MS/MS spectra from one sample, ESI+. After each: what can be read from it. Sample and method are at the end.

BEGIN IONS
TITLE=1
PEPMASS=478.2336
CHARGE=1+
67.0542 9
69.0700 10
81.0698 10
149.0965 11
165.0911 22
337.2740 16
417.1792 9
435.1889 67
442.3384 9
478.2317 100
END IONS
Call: By mass alone: 149.0965 C10H13O+, 81.0698 C6H9+, 69.0700 C5H9+, 67.0542 C5H7+. Ranked ion formulas (unconfirmed): C18H42NO9P2+ (82% of fragment height); C23H38NNaO6P+ (82% of fragment height); C20H42KNO7P+ (82% of fragment height). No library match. RT 441 s.

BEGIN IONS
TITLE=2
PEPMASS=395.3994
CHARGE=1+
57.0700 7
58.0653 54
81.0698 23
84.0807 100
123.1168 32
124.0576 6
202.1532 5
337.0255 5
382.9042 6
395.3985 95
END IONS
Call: [M+H]+ of C25H50N2O; probably N-(2,2,6,6-tetramethylpiperidin-4-yl)hexadecanamide, CCCCCCCCCCCCCCCC(=O)NC1CC(C)(C)NC(C)(C)C1 or a near isomer. Class: Fatty Acyls. RT 434 s.
Peak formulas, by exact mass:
- 57.0700: C4H9+
- 58.0653: C3H8N+
- 81.0698: C6H9+
- 84.0807: C5H10N+
- 123.1168: C9H15+
- 395.3985: C25H51N2O+ precursor
Ranked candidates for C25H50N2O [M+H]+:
- N-(2,2,6,6-tetramethylpiperidin-4-yl)hexadecanamide, CCCCCCCCCCCCCCCC(=O)NC1CC(C)(C)NC(C)(C)C1, p=70%
- something else, p=30%

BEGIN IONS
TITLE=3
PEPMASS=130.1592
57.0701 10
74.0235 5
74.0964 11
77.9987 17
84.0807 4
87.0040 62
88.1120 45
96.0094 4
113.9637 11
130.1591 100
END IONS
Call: Composition C8H20N+; not identified further. RT 445 s.

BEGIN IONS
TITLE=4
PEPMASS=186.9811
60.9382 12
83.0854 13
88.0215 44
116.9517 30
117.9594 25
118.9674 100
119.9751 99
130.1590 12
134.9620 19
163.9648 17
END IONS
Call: Reads as inorganic or metal-containing ion. RT 436 s.

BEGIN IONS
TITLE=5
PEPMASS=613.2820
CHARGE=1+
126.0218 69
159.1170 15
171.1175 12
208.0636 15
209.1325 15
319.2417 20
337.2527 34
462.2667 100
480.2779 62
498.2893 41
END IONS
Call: [M+NH4]+ of C26H45NO10S2; a weak lead is 3-Sulfocholyltaurine, CC(CCC(=O)NCCS(=O)(=O)O)C1CCC2C3C(O)CC4CC(OS(=O)(=O)O)CCC4(C)C3CC(O)C12C or something close to it. Class: Steroids and steroid derivatives. RT 443 s.
Peak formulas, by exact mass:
- 126.0218: C2H8NO3S+
- 159.1170: C12H15+
- 171.1175: C13H15+
- 208.0636: C7H14NO4S+
- 480.2779: C22H42NO10+
- 498.2893: C23H48NO6S2+
Ranked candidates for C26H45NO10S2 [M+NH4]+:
- 3-Sulfocholyltaurine, CC(CCC(=O)NCCS(=O)(=O)O)C1CCC2C3C(O)CC4CC(OS(=O)(=O)O)CCC4(C)C3CC(O)C12C, p=26%
- CC(CCC(=O)NCCS(=O)(=O)O)C1CCC2C3C(OS(=O)(=O)O)CC4CC(O)CCC4(C)C3CC(O)C12C, p=16%
- something else, p=58%

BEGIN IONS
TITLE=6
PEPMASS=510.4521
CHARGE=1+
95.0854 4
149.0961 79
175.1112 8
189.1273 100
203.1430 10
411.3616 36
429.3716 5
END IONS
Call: Ranked ion formulas (unconfirmed): C31H60NO4+ (85% of fragment height). If C31H60NO4+: main product ions: 429.3716 C29H49O2+, 411.3616 C29H47O+, 203.1430 C14H19O+, 189.1273 C13H17O+, 175.1112 C12H15O+, 149.0961 C10H13O+, 95.0854 C7H11+. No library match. RT 441 s.

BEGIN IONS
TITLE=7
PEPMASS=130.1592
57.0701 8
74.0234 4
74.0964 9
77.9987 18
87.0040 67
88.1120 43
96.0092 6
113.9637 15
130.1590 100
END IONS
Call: Composition C8H20N+; not identified further. RT 448 s.

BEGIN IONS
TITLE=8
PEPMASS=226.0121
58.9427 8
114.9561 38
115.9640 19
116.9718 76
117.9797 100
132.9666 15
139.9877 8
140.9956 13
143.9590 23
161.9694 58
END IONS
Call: Reads as inorganic or metal-containing ion. RT 441 s.

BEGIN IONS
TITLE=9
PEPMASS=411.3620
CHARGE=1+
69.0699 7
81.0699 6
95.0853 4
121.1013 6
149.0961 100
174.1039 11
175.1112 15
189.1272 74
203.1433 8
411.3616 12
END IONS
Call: [M+H]+ of C29H46O; a weak lead is CC(C)=CCCC(C)CCCC(C)=CCCC1(C)CCc2cc(C)c(C)c(C)c2O1 or something close to it. Class: Prenol lipids. RT 439 s.
Peak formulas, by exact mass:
- 69.0699: C5H9+
- 81.0699: C6H9+
- 95.0853: C7H11+
- 121.1013: C9H13+
- 149.0961: C10H13O+
- 174.1039: C12H14O+•
- 175.1112: C12H15O+
- 189.1272: C13H17O+
- 203.1433: C14H19O+
- 411.3616: C29H47O+ precursor
Ranked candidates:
- CC(C)=CCCC(C)CCCC(C)=CCCC1(C)CCc2cc(C)c(C)c(C)c2O1 as [M+H]+, p=9%
- CC(C)=CCCC(C)CCCC(C)CCCC1(C)CCc2c(C)c(O)c(C)c(C)c2O1 as [M+H-H2O]+, p=6%
- CC(C)=CCCC(C)CCCC(C)=CCCC1(C)CCc2c(C)cc(C)c(C)c2O1 as [M+H]+ (in silico), p=3%
- something else, p=82%

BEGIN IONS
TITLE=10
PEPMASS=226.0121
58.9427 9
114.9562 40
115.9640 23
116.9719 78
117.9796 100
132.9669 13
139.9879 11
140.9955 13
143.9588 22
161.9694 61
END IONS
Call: Reads as inorganic or metal-containing ion. RT 434 s.

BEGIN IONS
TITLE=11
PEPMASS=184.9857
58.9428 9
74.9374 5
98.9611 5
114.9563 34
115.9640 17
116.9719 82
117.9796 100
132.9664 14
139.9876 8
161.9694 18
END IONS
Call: Reads as inorganic or metal-containing ion. RT 435 s.

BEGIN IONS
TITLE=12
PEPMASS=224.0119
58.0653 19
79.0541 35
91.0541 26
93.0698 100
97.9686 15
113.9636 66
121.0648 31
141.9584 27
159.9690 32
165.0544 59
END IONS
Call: Reads as inorganic or metal-containing ion. This scan alone may not settle the call. RT 433 s.

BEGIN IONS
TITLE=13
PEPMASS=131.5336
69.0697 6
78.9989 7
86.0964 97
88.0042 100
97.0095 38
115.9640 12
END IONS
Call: No confident formula. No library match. RT 442 s.

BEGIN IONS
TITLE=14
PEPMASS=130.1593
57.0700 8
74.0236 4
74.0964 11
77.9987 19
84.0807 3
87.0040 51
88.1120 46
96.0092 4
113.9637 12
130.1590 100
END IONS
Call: Composition C8H20N+; not identified further. May be an in-source fragment. RT 441 s.

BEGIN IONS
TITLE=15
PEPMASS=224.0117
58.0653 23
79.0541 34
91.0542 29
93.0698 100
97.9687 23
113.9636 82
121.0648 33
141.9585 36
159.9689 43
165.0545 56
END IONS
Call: Reads as inorganic or metal-containing ion. RT 439 s.

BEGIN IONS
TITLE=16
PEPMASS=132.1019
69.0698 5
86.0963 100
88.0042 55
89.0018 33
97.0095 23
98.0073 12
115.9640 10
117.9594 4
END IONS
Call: Likely formula C6H13NO2 ([M+H]+, ion C6H14NO2+). Much of the strong signal is not assigned to this ion. RT 437 s.

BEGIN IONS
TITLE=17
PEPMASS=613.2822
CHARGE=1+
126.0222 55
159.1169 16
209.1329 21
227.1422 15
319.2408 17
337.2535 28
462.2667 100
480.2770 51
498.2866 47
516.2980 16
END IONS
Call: [M+NH4]+ of C26H45NO10S2; a weak lead is 3-Sulfocholyltaurine, CC(CCC(=O)NCCS(=O)(=O)O)C1CCC2C3C(O)CC4CC(OS(=O)(=O)O)CCC4(C)C3CC(O)C12C or something close to it. Class: Steroids and steroid derivatives. RT 435 s.
Peak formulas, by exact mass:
- 126.0222: C2H8NO3S+
- 159.1169: C12H15+
- 209.1329: C16H17+
- 227.1422: C16H19O+
- 516.2980: C26H46NO7S+ (H3NO3S lost)
Ranked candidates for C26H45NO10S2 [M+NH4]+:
- 3-Sulfocholyltaurine, CC(CCC(=O)NCCS(=O)(=O)O)C1CCC2C3C(O)CC4CC(OS(=O)(=O)O)CCC4(C)C3CC(O)C12C, p=26%
- CC(CCC(=O)NCCS(=O)(=O)O)C1CCC2C3C(OS(=O)(=O)O)CC4CC(O)CCC4(C)C3CC(O)C12C, p=16%
- something else, p=58%

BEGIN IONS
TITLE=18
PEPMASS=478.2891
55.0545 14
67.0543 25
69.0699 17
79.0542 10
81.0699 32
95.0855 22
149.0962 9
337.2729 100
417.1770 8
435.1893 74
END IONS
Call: By mass alone: 149.0962 C10H13O+, 95.0855 C7H11+, 81.0699 C6H9+, 79.0542 C6H7+, 69.0699 C5H9+, 67.0543 C5H7+, 55.0545 C4H7+. No confident formula. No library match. RT 440 s.

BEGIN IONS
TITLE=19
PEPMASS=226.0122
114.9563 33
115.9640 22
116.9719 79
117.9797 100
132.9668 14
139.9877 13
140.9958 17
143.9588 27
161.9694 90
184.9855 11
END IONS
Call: Reads as inorganic or metal-containing ion. RT 445 s.

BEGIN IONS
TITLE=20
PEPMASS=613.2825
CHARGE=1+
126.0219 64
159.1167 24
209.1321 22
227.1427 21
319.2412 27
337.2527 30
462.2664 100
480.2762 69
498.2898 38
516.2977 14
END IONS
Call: [M+NH4]+ of C26H45NO10S2; a weak lead is 3-Sulfocholyltaurine, CC(CCC(=O)NCCS(=O)(=O)O)C1CCC2C3C(O)CC4CC(OS(=O)(=O)O)CCC4(C)C3CC(O)C12C or something close to it. Class: Steroids and steroid derivatives. RT 447 s.
Peak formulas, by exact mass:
- 126.0219: C2H8NO3S+
- 159.1167: C12H15+
- 227.1427: C16H19O+
- 498.2898: C23H48NO6S2+
- 516.2977: C26H46NO7S+ (H3NO3S lost)
Ranked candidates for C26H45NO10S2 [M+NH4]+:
- 3-Sulfocholyltaurine, CC(CCC(=O)NCCS(=O)(=O)O)C1CCC2C3C(O)CC4CC(OS(=O)(=O)O)CCC4(C)C3CC(O)C12C, p=26%
- CC(CCC(=O)NCCS(=O)(=O)O)C1CCC2C3C(OS(=O)(=O)O)CC4CC(O)CCC4(C)C3CC(O)C12C, p=16%
- something else, p=58%

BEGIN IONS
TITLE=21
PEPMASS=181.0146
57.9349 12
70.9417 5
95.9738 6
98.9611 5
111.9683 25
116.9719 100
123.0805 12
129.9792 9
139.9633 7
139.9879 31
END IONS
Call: Reads as inorganic or metal-containing ion. RT 446 s.

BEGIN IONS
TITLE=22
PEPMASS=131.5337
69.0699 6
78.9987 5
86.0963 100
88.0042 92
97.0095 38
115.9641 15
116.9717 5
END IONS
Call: No confident formula. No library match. RT 447 s.

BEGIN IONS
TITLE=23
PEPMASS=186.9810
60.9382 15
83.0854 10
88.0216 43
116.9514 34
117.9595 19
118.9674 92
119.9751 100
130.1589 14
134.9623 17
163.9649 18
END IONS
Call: Reads as inorganic or metal-containing ion. RT 440 s.

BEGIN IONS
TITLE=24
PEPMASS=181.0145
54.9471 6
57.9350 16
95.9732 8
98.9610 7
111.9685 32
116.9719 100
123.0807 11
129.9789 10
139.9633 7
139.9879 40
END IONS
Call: Reads as inorganic or metal-containing ion. RT 442 s.

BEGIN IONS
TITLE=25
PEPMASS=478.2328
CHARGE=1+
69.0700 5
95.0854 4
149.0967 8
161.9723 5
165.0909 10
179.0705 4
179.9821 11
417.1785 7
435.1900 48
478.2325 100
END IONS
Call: By mass alone: 149.0967 C10H13O+, 95.0854 C7H11+, 69.0700 C5H9+. Ranked ion formulas (unconfirmed): C23H38NNaO6P+ (91% of fragment height); C20H42KNO7P+ (91% of fragment height). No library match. RT 434 s.

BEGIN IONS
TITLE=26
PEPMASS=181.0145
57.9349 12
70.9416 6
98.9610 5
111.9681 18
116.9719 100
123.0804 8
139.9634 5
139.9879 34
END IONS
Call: Reads as inorganic or metal-containing ion. RT 438 s.

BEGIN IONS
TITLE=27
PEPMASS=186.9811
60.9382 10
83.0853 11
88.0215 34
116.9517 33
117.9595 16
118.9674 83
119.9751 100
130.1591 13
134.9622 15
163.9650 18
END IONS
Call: Reads as inorganic or metal-containing ion. RT 444 s.

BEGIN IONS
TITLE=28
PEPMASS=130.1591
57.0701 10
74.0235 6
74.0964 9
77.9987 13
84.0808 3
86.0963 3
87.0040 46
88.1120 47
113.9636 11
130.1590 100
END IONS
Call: Composition C8H20N+; not identified further. May be an in-source fragment. RT 437 s.

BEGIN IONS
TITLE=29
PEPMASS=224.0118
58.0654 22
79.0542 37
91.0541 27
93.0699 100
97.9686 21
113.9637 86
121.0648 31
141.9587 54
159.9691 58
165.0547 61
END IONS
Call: Reads as inorganic or metal-containing ion. RT 444 s.

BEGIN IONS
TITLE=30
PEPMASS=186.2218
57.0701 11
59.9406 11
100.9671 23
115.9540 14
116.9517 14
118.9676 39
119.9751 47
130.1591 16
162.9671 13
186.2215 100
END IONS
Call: Composition C12H28N+; not identified further. Much of the strong signal is not assigned to this ion. RT 440 s.

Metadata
Organism: Mus musculus
Instrument: Q Exactive
Dataset: Undernourished Mouse Metabolomics Protein Restriction
Keywords: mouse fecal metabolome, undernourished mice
